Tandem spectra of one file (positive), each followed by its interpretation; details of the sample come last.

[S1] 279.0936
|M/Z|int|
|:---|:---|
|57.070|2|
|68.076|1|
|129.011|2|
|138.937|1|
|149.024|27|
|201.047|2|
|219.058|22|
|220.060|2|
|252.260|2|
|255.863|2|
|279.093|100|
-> Ion formula C18H16OP+; adduct and structure open. tR 6.0 min.

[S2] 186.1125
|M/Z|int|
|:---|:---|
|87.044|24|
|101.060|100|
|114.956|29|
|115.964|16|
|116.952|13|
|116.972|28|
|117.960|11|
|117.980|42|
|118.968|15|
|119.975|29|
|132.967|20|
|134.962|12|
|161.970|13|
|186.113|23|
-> Ion formula probably C9H16NO3+. Much of the strong signal is not assigned to this ion. tR 6.0 min.

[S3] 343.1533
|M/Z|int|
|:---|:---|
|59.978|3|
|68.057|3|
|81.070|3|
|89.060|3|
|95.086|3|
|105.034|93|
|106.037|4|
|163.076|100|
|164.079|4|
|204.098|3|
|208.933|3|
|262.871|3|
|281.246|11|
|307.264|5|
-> [M+H]+ of C20H22O5; best candidate, uncertain: Di(propylene glycol) dibenzoate, CC(COCC(C)OC(=O)c1ccccc1)OC(=O)c1ccccc1. (p = 0.59). tR 6.0 min.
Structure candidates for C20H22O5 [M+H]+, most likely first: 0.59 Di(propylene glycol) dibenzoate, CC(COCC(C)OC(=O)c1ccccc1)OC(=O)c1ccccc1 | 0.11 2-(2-benzoyloxypropoxy)propyl benzoate, CC(COC(=O)c1ccccc1)OCC(C)OC(=O)c1ccccc1 | 0.10 3-(3-benzoyloxypropoxy)propyl benzoate, O=C(OCCCOCCCOC(=O)c1ccccc1)c1ccccc1 | 0.09 2-(1-benzoyloxypropan-2-yloxy)propyl benzoate, CC(COC(=O)c1ccccc1)OC(C)COC(=O)c1ccccc1 | 0.11 something else
Peak assignments: 105.034 = C7H5O+ | 163.076 = C10H11O2+

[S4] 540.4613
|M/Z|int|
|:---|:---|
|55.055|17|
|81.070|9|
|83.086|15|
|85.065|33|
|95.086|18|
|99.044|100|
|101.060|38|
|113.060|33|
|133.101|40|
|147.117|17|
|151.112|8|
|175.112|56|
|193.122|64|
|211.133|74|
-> Ion formula probably C32H62NO5+. (p = 0.58). tR 6.0 min.
Peak assignments: 55.055 = C4H7+ | 81.070 = C6H9+ | 83.086 = C6H11+ | 85.065 = C5H9O+ | 95.086 = C7H11+ | 99.044 = C5H7O2+ | 101.060 = C5H9O2+ | 113.060 = C6H9O2+ | 133.101 = C10H13+ | 147.117 = C11H15+ | 151.112 = C10H15O+ | 175.112 = C12H15O+ | 193.122 = C12H17O2+ | 211.133 = C12H19O3+

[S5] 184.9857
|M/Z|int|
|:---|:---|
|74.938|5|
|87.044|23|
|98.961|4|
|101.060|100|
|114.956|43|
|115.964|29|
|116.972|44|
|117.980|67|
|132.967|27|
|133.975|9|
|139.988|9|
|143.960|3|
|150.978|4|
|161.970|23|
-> Likely inorganic or metal-containing ion. (p = 0.80). tR 6.1 min.

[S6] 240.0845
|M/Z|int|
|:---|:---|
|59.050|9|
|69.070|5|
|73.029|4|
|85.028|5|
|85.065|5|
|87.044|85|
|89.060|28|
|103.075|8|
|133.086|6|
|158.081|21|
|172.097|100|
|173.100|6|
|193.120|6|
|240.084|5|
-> C9H15NNaO5+; most likely C9H15NO5 as [M+Na]+. No structure assigned. Another ion of the same compound would help confirm this. (p = 0.75). tR 6.1 min.
Peak assignments: 59.050 = C3H7O+ | 69.070 = C5H9+ | 73.029 = C3H5O2+ | 85.028 = C4H5O2+ | 85.065 = C5H9O+ | 87.044 = C4H7O2+ | 89.060 = C4H9O2+ | 103.075 = C5H11O2+ | 133.086 = C6H13O3+ | 158.081 = C7H12NO3+ | 172.097 = C8H14NO3+ | 240.084 = C9H15NNaO5+ (precursor)

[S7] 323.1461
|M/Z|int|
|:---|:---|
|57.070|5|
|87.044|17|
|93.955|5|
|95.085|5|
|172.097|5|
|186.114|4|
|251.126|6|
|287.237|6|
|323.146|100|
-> Ion formula probably C15H24NaO6+. (p = 0.54). tR 6.2 min.
Peak assignments: 57.070 = C4H9+ | 87.044 = C4H7O2+ | 95.085 = C7H11+ | 251.126 = C12H20NaO4+ | 323.146 = C15H24NaO6+ (precursor)

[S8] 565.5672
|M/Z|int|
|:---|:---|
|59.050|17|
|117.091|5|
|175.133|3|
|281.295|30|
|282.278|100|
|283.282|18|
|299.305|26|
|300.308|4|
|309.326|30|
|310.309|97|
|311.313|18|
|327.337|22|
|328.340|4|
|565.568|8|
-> [M+H]+ of C36H72N2O2; probably N-[2-(hexadecanoylamino)ethyl]octadecanamide, CCCCCCCCCCCCCCCCCC(=O)NCCNC(=O)CCCCCCCCCCCCCCC or a near isomer. Class: Fatty Acyls. (p = 0.73). tR 6.2 min.
Structure candidates for C36H72N2O2 [M+H]+, most likely first: 0.73 N-[2-(hexadecanoylamino)ethyl]octadecanamide, CCCCCCCCCCCCCCCCCC(=O)NCCNC(=O)CCCCCCCCCCCCCCC | 0.27 something else
Peak assignments: 59.050 = C3H7O+ | 117.091 = C6H13O2+ | 281.295 = C18H37N2+ | 282.278 = C18H36NO+ | 299.305 = C18H39N2O+ | 309.326 = C20H41N2+ | 310.309 = C20H40NO+ | 327.337 = C20H43N2O+ | 565.568 = C36H73N2O2+ (precursor)

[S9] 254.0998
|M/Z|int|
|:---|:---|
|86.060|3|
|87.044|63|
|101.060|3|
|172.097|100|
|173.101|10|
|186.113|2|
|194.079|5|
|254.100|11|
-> [M+Na]+ of C10H17NO5; best candidate, uncertain: 2-[acetyl(2-acetyloxyethyl)amino]ethyl acetate, CC(=O)OCCN(CCOC(C)=O)C(C)=O. (p = 0.65). tR 6.2 min.
Structure candidates for C10H17NO5 [M+Na]+, most likely first: 0.65 2-[acetyl(2-acetyloxyethyl)amino]ethyl acetate, CC(=O)OCCN(CCOC(C)=O)C(C)=O | 0.35 something else
Peak assignments: 87.044 = C4H7O2+ | 172.097 = C8H14NO3+ | 194.079 = C8H13NNaO3+ | 254.100 = C10H17NNaO5+ (precursor)

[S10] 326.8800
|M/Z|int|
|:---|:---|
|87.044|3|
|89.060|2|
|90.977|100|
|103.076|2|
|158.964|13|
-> Likely inorganic or metal-containing ion. (p = 0.80). tR 6.2 min.

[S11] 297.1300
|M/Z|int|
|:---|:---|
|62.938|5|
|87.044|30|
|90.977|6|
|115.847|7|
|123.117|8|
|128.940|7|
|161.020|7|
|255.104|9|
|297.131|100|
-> Fragments with one fitting formula: 123.117 C9H15+, 87.044 C4H7O2+. tR 6.2 min.

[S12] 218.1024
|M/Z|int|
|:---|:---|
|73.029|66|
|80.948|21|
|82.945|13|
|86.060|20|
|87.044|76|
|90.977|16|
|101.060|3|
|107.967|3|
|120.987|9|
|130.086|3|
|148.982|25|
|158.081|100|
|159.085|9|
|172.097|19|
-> C9H16NO5+; most likely C9H15NO5 as [M+H]+. No structure assigned. (p = 0.82). tR 6.3 min.
Structure candidates for C9H15NO5 [M+H]+, most likely first: 0.11 2-[2-acetyloxyethyl(formyl)amino]ethyl acetate, CC(=O)OCCN(C=O)CCOC(C)=O | 0.89 something else
Peak assignments: 73.029 = C3H5O2+ | 86.060 = C4H8NO+ | 87.044 = C4H7O2+ | 158.081 = C7H12NO3+ | 172.097 = C8H14NO3+

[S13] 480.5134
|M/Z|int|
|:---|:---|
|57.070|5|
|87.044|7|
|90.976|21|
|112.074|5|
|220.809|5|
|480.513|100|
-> Ion formula probably C32H66NO+. A better scan would help confirm this. tR 6.3 min.

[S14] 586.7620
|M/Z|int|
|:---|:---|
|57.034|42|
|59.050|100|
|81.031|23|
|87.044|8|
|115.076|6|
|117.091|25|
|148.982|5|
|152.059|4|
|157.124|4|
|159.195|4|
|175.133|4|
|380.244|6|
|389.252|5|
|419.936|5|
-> Fragments with one fitting formula: 115.076 C6H11O2+, 87.044 C4H7O2+, 59.050 C3H7O+, 57.034 C3H5O+. tR 6.3 min.

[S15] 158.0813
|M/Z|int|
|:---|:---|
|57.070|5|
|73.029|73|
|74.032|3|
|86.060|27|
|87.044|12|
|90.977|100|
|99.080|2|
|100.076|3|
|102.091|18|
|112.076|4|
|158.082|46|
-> Ion formula probably C7H12NO3+. (p = 0.81). tR 6.4 min.
Peak assignments: 57.070 = C4H9+ | 73.029 = C3H5O2+ | 86.060 = C4H8NO+ | 87.044 = C4H7O2+ | 102.091 = C5H12NO+ | 158.082 = C7H12NO3+ (precursor)

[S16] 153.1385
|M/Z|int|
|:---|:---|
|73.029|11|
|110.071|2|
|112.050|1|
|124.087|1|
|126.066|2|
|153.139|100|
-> Ion formula probably C9H17N2+. tR 6.4 min.

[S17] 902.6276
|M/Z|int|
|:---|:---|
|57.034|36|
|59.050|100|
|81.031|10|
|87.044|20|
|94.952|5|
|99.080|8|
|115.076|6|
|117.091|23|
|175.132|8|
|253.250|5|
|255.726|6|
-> Fragments with one fitting formula: 115.076 C6H11O2+, 87.044 C4H7O2+, 59.050 C3H7O+, 57.034 C3H5O+. tR 6.4 min.

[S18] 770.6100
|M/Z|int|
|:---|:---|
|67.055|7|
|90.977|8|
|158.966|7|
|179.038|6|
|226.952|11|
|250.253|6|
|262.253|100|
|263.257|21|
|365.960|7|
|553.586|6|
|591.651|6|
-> A weak lead: HexCer 38:2;O3, C44H83NO9, [M+H]+. A better scan would help confirm this. (p = 0.65). tR 6.5 min.
Peak assignments: 67.055 = C5H7+ | 250.253 = C17H32N+ | 262.253 = C18H32N+

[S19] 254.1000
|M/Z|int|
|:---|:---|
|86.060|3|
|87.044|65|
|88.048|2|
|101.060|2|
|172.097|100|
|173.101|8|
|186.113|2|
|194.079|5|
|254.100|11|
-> [M+Na]+ of C10H17NO5; best candidate, uncertain: 2-[acetyl(2-acetyloxyethyl)amino]ethyl acetate, CC(=O)OCCN(CCOC(C)=O)C(C)=O. Class: Carboxylic acids and derivatives. (p = 0.65). tR 6.5 min.
Structure candidates for C10H17NO5 [M+Na]+, most likely first: 0.65 2-[acetyl(2-acetyloxyethyl)amino]ethyl acetate, CC(=O)OCCN(CCOC(C)=O)C(C)=O | 0.35 something else
Peak assignments: 87.044 = C4H7O2+ | 172.097 = C8H14NO3+ | 194.079 = C8H13NNaO3+ | 254.100 = C10H17NNaO5+ (precursor)

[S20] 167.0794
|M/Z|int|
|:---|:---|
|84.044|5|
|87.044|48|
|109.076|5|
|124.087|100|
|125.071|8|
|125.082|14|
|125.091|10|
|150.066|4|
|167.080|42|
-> Fragments with one fitting formula: 87.044 C4H7O2+. tR 6.6 min.

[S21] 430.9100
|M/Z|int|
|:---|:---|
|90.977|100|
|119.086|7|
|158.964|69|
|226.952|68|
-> Likely inorganic or metal-containing ion. (p = 0.80). tR 6.6 min.

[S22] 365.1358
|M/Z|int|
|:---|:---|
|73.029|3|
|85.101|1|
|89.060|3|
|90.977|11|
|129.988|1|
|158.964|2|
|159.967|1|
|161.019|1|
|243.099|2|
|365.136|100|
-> Ion formula C20H22NaO5+; adduct and structure open. Another ion of the same compound would help confirm this. tR 6.6 min.

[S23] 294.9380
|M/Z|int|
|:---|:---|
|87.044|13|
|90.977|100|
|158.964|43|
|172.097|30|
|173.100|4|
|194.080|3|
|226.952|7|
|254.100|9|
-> Likely inorganic or metal-containing ion. (p = 0.80). tR 6.6 min.

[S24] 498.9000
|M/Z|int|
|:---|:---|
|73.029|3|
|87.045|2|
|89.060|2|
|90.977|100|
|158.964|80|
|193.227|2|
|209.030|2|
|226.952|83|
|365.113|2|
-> Reads as salt cluster ion (C7H3O10F6Na6+). (p = 0.96). tR 6.6 min.

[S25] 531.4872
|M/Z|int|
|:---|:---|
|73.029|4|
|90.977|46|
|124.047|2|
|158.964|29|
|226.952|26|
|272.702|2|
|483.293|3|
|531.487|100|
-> Ion formula probably C32H64N2NaO2+. Another ion of the same compound would help confirm this. Much of the strong signal is not assigned to this ion. tR 6.6 min.

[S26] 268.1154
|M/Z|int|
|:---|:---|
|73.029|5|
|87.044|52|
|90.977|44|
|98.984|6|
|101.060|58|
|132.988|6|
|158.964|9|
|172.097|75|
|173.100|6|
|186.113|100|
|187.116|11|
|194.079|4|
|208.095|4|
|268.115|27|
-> Ion formula probably C11H19NNaO5+. Another ion of the same compound would help confirm this. (p = 0.63). tR 6.7 min.
Peak assignments: 73.029 = C3H5O2+ | 87.044 = C4H7O2+ | 101.060 = C5H9O2+ | 172.097 = C8H14NO3+ | 186.113 = C9H16NO3+ | 194.079 = C8H13NNaO3+ | 208.095 = C9H15NNaO3+ | 268.115 = C11H19NNaO5+ (precursor)

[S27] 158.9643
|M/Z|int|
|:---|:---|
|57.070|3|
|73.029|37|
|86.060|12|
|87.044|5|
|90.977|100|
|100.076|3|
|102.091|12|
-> Unknown. tR 6.7 min.

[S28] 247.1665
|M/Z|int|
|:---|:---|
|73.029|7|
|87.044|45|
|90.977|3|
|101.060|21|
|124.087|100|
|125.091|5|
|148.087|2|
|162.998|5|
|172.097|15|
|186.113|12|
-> Ion formula probably C12H19N6+. This spectrum alone may not be enough to confirm it. (p = 0.74). tR 6.8 min.
Peak assignments: 124.087 = C6H10N3+

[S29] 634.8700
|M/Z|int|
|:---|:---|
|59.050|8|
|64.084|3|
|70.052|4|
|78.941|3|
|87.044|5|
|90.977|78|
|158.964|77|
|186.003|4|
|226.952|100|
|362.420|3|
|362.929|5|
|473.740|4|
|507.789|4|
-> Likely inorganic or metal-containing ion. (p = 0.80). tR 6.8 min.

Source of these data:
Organism: Homo sapiens
Acquired on: Q Exactive
Method: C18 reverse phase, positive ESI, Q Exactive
Time: day 3
Extract: ethanol-water (9:1)
Material: arm skin swab
